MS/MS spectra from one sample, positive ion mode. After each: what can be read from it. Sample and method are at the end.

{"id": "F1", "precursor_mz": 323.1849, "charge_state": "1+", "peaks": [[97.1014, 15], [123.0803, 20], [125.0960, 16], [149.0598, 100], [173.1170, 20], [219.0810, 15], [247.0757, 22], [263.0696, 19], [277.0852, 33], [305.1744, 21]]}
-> Best ion formula, uncertain: C18H27O5+. Estimated probability 0.69. Retention time: 318 s.
Peak assignments: 305.1744: C18H25O4+ (H2O lost); 173.1170: C9H17O3+; 149.0598: C9H9O2+; 125.0960: C8H13O+; 123.0803: C8H11O+; 97.1014: C7H13+

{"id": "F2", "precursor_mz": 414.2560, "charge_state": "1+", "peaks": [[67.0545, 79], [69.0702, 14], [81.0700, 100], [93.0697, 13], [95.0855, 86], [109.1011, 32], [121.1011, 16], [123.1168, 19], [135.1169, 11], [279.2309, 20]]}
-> Ion C22H37O7+, likely [M+H]+ of C22H36O7; structure open. The selected precursor is its M+1 isotope peak. Estimated probability 0.82. Retention time: 318 s.

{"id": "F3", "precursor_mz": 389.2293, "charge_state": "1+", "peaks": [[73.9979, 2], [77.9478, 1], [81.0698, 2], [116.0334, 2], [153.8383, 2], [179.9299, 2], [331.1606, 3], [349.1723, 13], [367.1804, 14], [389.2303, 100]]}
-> Composition C21H34NaO5+; not identified further. This ion alone may not settle the call. Retention time: 320 s.

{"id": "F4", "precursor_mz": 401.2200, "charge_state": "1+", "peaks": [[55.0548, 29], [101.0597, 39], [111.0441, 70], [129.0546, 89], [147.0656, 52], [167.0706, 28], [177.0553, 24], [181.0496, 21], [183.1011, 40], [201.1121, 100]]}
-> Possibly a dimer of the ion at 201.1121. By mass alone: 167.0706 C9H11O3+, 147.0656 C6H11O4+, 129.0546 C6H9O3+, 111.0441 C6H7O2+, 101.0597 C5H9O2+. Retention time: 323 s.

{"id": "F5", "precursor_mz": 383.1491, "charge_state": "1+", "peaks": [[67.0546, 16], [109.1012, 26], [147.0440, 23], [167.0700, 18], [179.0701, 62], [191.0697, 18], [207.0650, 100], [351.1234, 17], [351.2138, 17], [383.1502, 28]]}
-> Best ion formula, uncertain: C22H23O6+. Estimated probability 0.62. Retention time: 329 s.
Peak assignments: 383.1502: C22H23O6+ precursor; 351.1234: C21H19O5+ (CH4O lost); 207.0650: C11H11O4+; 191.0697: C11H11O3+; 179.0701: C10H11O3+; 167.0700: C9H11O3+; 147.0440: C9H7O2+; 109.1012: C8H13+; 67.0546: C5H7+

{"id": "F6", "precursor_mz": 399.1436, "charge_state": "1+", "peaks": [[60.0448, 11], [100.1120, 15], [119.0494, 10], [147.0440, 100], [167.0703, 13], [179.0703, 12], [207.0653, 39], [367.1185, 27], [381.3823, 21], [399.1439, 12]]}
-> Best ion formula, uncertain: C22H23O7+. Estimated probability 0.82. Retention time: 330 s.
Peak assignments: 399.1439: C22H23O7+ precursor; 367.1185: C21H19O6+ (CH4O lost); 207.0653: C11H11O4+; 179.0703: C10H11O3+; 167.0703: C9H11O3+; 147.0440: C9H7O2+; 119.0494: C8H7O+

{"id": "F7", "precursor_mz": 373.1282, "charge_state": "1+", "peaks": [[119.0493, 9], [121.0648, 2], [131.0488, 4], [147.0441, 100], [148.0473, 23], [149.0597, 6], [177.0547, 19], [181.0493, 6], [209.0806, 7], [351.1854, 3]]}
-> Ion C20H21O7+, likely [M+H]+ of C20H20O7; structure open. Estimated probability 0.89. Retention time: 331 s.
Peak assignments: 209.0806: C11H13O4+; 181.0493: C9H9O4+; 177.0547: C10H9O3+; 149.0597: C9H9O2+; 147.0441: C9H7O2+; 131.0488: C9H7O+; 119.0493: C8H7O+

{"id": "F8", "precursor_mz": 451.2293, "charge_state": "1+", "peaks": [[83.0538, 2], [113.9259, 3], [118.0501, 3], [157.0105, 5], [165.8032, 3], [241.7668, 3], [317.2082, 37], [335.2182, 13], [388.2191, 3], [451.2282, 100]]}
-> Best ion formula, uncertain: C22H36NaO8+. This ion alone may not settle the call. Estimated probability 0.60. Retention time: 338 s.
Peak assignments: 451.2282: C22H36NaO8+ precursor; 335.2182: C18H32NaO4+; 317.2082: C18H30NaO3+; 157.0105: C4H6NaO5+

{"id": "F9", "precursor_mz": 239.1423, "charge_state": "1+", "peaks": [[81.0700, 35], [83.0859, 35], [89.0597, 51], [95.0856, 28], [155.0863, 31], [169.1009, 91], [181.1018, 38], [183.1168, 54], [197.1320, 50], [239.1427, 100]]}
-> Composition C17H19O+; not identified further. This scan alone may not settle the call. Estimated probability 0.94. Retention time: 342 s.
Peak assignments: 239.1427: C17H19O+ precursor; 197.1320: C15H17+ (C2H2O lost); 183.1168: C14H15+ (C3H4O lost); 181.1018: C14H13+ (C3H6O lost); 169.1009: C13H13+ (C4H6O lost); 155.0863: C12H11+ (C5H8O lost); 95.0856: C7H11+; 83.0859: C6H11+; 81.0700: C6H9+

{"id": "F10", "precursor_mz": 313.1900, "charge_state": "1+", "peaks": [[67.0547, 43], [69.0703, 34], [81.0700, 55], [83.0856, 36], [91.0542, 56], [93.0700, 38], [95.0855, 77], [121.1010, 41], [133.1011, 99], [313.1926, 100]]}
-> Candidate ion formulas, none certain: C19H25N2O2+ (92% of fragment height). The first would be C19H24N2O2 as [M+H]+. Assuming C19H25N2O2+: assigned ions: 133.1011 C10H13+, 121.1010 C9H13+, 95.0855 C7H11+, 93.0700 C7H9+, 91.0542 C7H7+, 83.0856 C6H11+, 81.0700 C6H9+, 69.0703 C5H9+, 67.0547 C5H7+. Retention time: 345 s.

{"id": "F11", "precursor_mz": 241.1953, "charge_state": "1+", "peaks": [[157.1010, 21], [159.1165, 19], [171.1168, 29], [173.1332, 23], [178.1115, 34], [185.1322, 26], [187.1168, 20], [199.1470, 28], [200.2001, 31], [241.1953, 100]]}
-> Best ion formula, uncertain: C18H25+. Estimated probability 0.76. Retention time: 359 s.
Peak assignments: 241.1953: C18H25+ precursor; 185.1322: C14H17+ (C4H8 lost); 173.1332: C13H17+ (C5H8 lost); 171.1168: C13H15+ (C5H10 lost); 159.1165: C12H15+ (C6H10 lost); 157.1010: C12H13+ (C6H12 lost)

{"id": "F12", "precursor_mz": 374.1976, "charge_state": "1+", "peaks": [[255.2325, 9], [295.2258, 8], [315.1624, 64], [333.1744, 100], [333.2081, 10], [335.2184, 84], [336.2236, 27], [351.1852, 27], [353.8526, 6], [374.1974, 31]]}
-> Not annotated. Retention time: 363 s.

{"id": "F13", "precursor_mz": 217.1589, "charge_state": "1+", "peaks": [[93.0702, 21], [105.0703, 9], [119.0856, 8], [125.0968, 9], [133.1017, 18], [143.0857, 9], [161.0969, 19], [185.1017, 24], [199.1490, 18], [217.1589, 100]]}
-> Composition C15H21O+; not identified further. Estimated probability 1.00. Retention time: 367 s.
Peak assignments: 217.1589: C15H21O+ precursor; 199.1490: C15H19+ (H2O lost); 161.0969: C11H13O+ (C4H8 lost); 143.0857: C11H11+ (C4H10O lost); 133.1017: C10H13+ (C5H8O lost); 125.0968: C8H13O+ (C7H8 lost); 119.0856: C9H11+ (C6H10O lost); 105.0703: C8H9+; 93.0702: C7H9+

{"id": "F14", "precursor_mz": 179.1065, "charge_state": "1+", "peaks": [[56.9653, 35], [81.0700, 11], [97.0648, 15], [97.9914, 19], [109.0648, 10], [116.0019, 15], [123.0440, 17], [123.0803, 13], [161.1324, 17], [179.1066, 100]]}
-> Composition C11H15O2+; not identified further. Estimated probability 0.99. Retention time: 375 s.
Peak assignments: 179.1066: C11H15O2+ precursor; 123.0803: C8H11O+ (C3H4O lost); 123.0440: C7H7O2+ (C4H8 lost); 109.0648: C7H9O+ (C4H6O lost); 97.0648: C6H9O+ (C5H6O lost); 81.0700: C6H9+ (C5H6O2 lost)

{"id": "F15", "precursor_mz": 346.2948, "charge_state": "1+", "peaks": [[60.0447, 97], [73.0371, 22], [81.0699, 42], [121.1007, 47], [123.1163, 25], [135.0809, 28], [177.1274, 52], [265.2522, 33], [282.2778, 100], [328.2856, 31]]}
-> Composition C19H40NO4+; not identified further. Estimated probability 0.99. Retention time: 384 s.
Peak assignments: 328.2856: C19H38NO3+ (H2O lost); 265.2522: C18H33O+ (CH7NO3 lost); 177.1274: C12H17O+; 135.0809: C9H11O+; 123.1163: C9H15+; 121.1007: C9H13+; 81.0699: C6H9+; 60.0447: C2H6NO+

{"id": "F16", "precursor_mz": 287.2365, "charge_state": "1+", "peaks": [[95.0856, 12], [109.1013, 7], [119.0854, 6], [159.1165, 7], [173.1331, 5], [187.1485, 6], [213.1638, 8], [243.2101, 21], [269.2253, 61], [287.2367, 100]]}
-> Composition C20H31O+; not identified further. Retention time: 385 s.

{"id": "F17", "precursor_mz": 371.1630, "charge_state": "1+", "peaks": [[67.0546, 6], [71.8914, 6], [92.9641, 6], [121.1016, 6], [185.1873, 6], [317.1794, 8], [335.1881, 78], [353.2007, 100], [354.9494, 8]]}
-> By mass alone: 121.1016 C9H13+, 67.0546 C5H7+. Retention time: 398 s.

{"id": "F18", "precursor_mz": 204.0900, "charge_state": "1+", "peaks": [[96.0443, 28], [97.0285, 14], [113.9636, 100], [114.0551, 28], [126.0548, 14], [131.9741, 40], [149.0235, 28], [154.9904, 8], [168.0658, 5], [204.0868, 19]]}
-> By mass alone: 96.0443 C5H6NO+. Retention time: 408 s.

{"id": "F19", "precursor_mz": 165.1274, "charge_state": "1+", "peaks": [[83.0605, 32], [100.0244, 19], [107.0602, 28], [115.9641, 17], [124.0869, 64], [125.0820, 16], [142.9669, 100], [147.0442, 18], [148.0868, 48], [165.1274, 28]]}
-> Best ion formula, uncertain: C11H17O+. Retention time: 414 s.

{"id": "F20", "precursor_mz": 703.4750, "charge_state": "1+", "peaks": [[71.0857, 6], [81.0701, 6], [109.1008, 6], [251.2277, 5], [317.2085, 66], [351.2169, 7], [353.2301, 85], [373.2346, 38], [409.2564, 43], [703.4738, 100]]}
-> Candidate ion formulas, none certain: C39H68NaO9+ (88% of fragment height). The first would be C39H68O9 as [M+Na]+. Assuming C39H68NaO9+: main product ions: 409.2564 C21H38NaO6+, 373.2346 C21H34NaO4+, 353.2301 C18H34NaO5+, 351.2169 C20H31O5+, 317.2085 C18H30NaO3+, 109.1008 C8H13+, 81.0701 C6H9+, 71.0857 C5H11+. Retention time: 436 s.

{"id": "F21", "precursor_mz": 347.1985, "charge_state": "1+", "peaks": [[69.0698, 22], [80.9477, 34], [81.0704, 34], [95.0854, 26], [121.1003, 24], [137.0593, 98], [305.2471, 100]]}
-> Best ion formula, uncertain: C19H32KO3+. This ion alone may not settle the call. Estimated probability 0.86. Retention time: 451 s.
Peak assignments: 137.0593: C8H9O2+; 121.1003: C9H13+; 95.0854: C7H11+; 81.0704: C6H9+; 69.0698: C5H9+

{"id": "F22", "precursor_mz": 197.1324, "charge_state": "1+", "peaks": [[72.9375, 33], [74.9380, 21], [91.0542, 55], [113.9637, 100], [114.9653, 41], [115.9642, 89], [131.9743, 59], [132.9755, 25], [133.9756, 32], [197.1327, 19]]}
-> By mass alone: 91.0542 C7H7+. Commonly read as 91.0542 (benzyl or tropylium), though other structures fit. Retention time: 457 s.

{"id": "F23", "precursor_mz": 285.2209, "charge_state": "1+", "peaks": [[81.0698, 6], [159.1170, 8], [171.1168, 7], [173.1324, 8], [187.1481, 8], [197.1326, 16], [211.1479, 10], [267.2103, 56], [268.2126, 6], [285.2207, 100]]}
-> Tentatively the lipid FA 20:5 (C20H30O2, [M+H-H2O]+). Estimated probability 0.64. Retention time: 458 s.
Peak assignments: 285.2207: C20H29O+ precursor; 267.2103: C20H27+ (H2O lost); 211.1479: C16H19+ (C4H10O lost); 197.1326: C15H17+ (C5H12O lost); 187.1481: C14H19+ (C6H10O lost); 173.1324: C13H17+; 171.1168: C13H15+; 159.1170: C12H15+; 81.0698: C6H9+

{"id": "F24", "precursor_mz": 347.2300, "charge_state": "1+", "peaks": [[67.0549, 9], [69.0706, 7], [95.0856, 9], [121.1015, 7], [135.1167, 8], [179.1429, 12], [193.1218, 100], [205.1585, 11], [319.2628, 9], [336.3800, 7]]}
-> By mass alone: 135.1167 C10H15+, 121.1015 C9H13+, 95.0856 C7H11+. Retention time: 458 s.

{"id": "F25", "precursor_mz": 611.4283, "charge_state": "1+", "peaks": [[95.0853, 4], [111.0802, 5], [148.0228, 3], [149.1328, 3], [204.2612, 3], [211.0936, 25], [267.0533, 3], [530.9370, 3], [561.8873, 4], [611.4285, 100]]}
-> By mass alone: 149.1328 C11H17+, 111.0802 C7H11O+, 95.0853 C7H11+. Retention time: 475 s.

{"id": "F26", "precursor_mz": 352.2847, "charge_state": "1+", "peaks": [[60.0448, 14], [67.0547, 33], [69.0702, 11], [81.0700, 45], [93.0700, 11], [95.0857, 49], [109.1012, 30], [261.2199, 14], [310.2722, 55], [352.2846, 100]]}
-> Composition C21H38NO3+; not identified further. Estimated probability 0.99. Retention time: 475 s.
Peak assignments: 352.2846: C21H38NO3+ precursor; 109.1012: C8H13+; 95.0857: C7H11+; 93.0700: C7H9+; 81.0700: C6H9+; 69.0702: C5H9+; 67.0547: C5H7+; 60.0448: C2H6NO+

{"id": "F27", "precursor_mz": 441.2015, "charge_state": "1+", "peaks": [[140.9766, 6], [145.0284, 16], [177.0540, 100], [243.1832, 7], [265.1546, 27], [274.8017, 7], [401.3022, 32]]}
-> Likely Diferuloyl putrescine, COc1cc(C=CC(=O)NCCCCNC(=O)C=Cc2ccc(O)c(OC)c2)ccc1O or a close isomer (C24H28N2O6, [M+H]+). Estimated probability 0.87. Retention time: 495 s.
Structure candidates for C24H28N2O6 [M+H]+, most likely first: Diferuloyl putrescine, COc1cc(C=CC(=O)NCCCCNC(=O)C=Cc2ccc(O)c(OC)c2)ccc1O 0.27; COc1cc(C=CC(=O)N(CCCCN)C(=O)C=Cc2ccc(O)c(OC)c2)ccc1O 0.05; not listed 0.68
Peak assignments: 265.1546: C14H21N2O3+; 177.0540: C10H9O3+; 145.0284: C9H5O2+

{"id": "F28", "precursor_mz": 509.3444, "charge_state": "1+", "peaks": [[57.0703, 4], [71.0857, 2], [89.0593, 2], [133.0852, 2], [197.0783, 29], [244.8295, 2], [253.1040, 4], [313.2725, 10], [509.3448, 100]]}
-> Ion C27H50NaO7+, likely [M+Na]+ of C27H50O7; structure open. Estimated probability 0.79. Retention time: 496 s.
Peak assignments: 509.3448: C27H50NaO7+ precursor; 253.1040: C11H18NaO5+; 197.0783: C8H14NaO4+; 71.0857: C5H11+; 57.0703: C4H9+

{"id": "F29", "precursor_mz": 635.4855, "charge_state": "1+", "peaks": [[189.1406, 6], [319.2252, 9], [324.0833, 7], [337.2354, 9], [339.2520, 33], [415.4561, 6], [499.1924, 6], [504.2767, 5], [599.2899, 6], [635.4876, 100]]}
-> Best ion formula, uncertain: C36H68NaO7+. Retention time: 496 s.
Peak assignments: 635.4876: C36H68NaO7+ precursor; 339.2520: C20H35O4+; 337.2354: C18H34NaO4+; 319.2252: C18H32NaO3+

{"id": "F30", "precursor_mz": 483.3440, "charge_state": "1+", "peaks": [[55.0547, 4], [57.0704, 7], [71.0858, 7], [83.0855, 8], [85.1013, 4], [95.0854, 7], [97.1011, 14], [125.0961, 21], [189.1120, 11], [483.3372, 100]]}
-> By mass alone: 125.0961 C8H13O+, 97.1011 C7H13+, 95.0854 C7H11+, 85.1013 C6H13+, 83.0855 C6H11+, 71.0858 C5H11+, 57.0704 C4H9+, 55.0547 C4H7+. Candidate ion formulas, none certain: C24H52O7P+ (81% of fragment height); C29H48NaO4+ (81% of fragment height). Retention time: 504 s.

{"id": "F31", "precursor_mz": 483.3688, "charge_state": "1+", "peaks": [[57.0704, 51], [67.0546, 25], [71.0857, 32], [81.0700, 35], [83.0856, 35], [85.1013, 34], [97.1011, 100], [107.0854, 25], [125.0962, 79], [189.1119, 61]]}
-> Candidate ion formulas, none certain: C28H51O6+ (98% of fragment height). The first would be C28H50O6 as [M+H]+. Assuming C28H51O6+: main product ions: 189.1119 C9H17O4+, 125.0962 C8H13O+, 107.0854 C8H11+, 97.1011 C7H13+, 85.1013 C6H13+, 83.0856 C6H11+, 81.0700 C6H9+, 71.0857 C5H11+, 67.0546 C5H7+, 57.0704 C4H9+. Retention time: 506 s.

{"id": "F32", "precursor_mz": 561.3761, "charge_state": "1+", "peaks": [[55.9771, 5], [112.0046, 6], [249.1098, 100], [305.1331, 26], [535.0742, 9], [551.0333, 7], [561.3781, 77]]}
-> Candidate ion formulas, none certain: C31H54NaO7+ (59% of fragment height). Retention time: 526 s.

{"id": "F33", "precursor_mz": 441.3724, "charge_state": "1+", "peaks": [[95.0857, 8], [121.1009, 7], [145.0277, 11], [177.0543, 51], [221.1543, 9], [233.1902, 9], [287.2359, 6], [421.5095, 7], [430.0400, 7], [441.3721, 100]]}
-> Best ion formula, uncertain: C30H49O2+. Retention time: 527 s.

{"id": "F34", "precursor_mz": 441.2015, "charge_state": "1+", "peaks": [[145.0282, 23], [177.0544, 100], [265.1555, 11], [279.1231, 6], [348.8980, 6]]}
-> Likely Diferuloyl putrescine, COc1cc(C=CC(=O)NCCCCNC(=O)C=Cc2ccc(O)c(OC)c2)ccc1O or a close isomer (C24H28N2O6, [M+H]+). Class: Cinnamic acids and derivatives. Estimated probability 0.89. Retention time: 582 s.
Structure candidates for C24H28N2O6 [M+H]+, most likely first: Diferuloyl putrescine, COc1cc(C=CC(=O)NCCCCNC(=O)C=Cc2ccc(O)c(OC)c2)ccc1O 0.28; COc1cc(C=CC(=O)N(CCCCN)C(=O)C=Cc2ccc(O)c(OC)c2)ccc1O 0.05; not listed 0.67
Peak assignments: 279.1231: C15H19O5+; 265.1555: C14H21N2O3+; 177.0544: C10H9O3+; 145.0282: C9H5O2+

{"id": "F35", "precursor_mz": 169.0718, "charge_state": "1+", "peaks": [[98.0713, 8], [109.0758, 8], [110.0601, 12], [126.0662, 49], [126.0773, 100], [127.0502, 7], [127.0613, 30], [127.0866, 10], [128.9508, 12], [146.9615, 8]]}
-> Ion C6H9N4O2+, likely [M+H]+ of C6H8N4O2; structure open. Retention time: 704 s.

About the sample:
Source given for the study: C57BL/6N
Instrument: Q Exactive
Run details: material: rodent bedding; extract: methanol-water (1:1); latitude and longitude as deposited: 42.06 N, 87.67 W; method: C18 reverse phase, positive mode, Q Exactive; time: post stress
Study: ONR Primary - Stool
Keywords: sleep, GNPS, ONR, Stool, Metabolomics
Accession: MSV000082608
